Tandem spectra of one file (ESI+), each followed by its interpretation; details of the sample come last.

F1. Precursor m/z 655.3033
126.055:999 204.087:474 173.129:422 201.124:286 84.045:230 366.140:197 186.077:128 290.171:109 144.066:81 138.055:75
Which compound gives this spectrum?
Small ions: 173.129 C8H17N2O2+, 144.066 C6H10NO3+, 138.055 C7H8NO2+, 126.055 C6H8NO2+, 84.045 C4H6NO+. Retention time: 1.7 min.

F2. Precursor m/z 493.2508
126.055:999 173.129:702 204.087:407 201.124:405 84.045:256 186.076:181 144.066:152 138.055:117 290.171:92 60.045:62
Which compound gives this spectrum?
Small ions: 173.129 C8H17N2O2+, 144.066 C6H10NO3+, 138.055 C7H8NO2+, 126.055 C6H8NO2+, 84.045 C4H6NO+, 60.045 C2H6NO+. Retention time: 1.8 min.

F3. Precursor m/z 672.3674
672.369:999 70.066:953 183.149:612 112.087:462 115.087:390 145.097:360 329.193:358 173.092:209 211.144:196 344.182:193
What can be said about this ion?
Ranked ion formulas (unconfirmed): C28H50N9O10+ 0.13. Small ions: 173.092 C7H13N2O3+, 145.097 C6H13N2O2+, 115.087 C5H11N2O+, 112.087 C5H10N3+, 70.066 C4H8N+. Retention time: 2.0 min.

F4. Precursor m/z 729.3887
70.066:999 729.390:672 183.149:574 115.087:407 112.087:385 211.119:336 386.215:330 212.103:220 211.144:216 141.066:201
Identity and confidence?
Small ions: 141.066 C6H9N2O2+, 115.087 C5H11N2O+, 112.087 C5H10N3+, 70.066 C4H8N+. Retention time: 2.4 min.

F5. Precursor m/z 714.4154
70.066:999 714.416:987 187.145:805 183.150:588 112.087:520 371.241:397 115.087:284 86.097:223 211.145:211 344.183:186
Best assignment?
Small ions: 115.087 C5H11N2O+, 112.087 C5H10N3+, 86.097 C5H12N+, 70.066 C4H8N+. Retention time: 7.2 min.

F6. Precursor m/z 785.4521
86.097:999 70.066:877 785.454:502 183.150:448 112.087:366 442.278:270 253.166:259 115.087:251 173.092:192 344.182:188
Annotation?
Small ions: 173.092 C7H13N2O3+, 115.087 C5H11N2O+, 112.087 C5H10N3+, 86.097 C5H12N+, 70.066 C4H8N+. Retention time: 8.5 min.

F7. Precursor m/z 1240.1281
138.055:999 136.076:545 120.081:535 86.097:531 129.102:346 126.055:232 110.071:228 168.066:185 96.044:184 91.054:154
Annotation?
Small ions: 168.066 C8H10NO3+, 138.055 C7H8NO2+, 136.076 C8H10NO+, 129.102 C6H13N2O+, 126.055 C6H8NO2+, 120.081 C8H10N+, 110.071 C5H8N3+, 96.044 C5H6NO+, 91.054 C7H7+, 86.097 C5H12N+. Retention time: 52.5 min.

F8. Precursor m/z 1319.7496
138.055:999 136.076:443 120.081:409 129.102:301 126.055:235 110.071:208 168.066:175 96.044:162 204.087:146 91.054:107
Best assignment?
Small ions: 168.066 C8H10NO3+, 138.055 C7H8NO2+, 136.076 C8H10NO+, 129.102 C6H13N2O+, 126.055 C6H8NO2+, 120.081 C8H10N+, 110.071 C5H8N3+, 96.044 C5H6NO+, 91.054 C7H7+. Retention time: 52.5 min.

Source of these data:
Sample origin: Micrurus mipartitus multifasciatus
MS platform: Q Exactive
Preparation in this study: Venom analysed by top-down LC-MS/MS on a Q Exactive, either native or after disulfide reduction.
Treatment: native (no reduction)
Material: venom
Title: Micrurus Top-down Venom Proteomics
MassIVE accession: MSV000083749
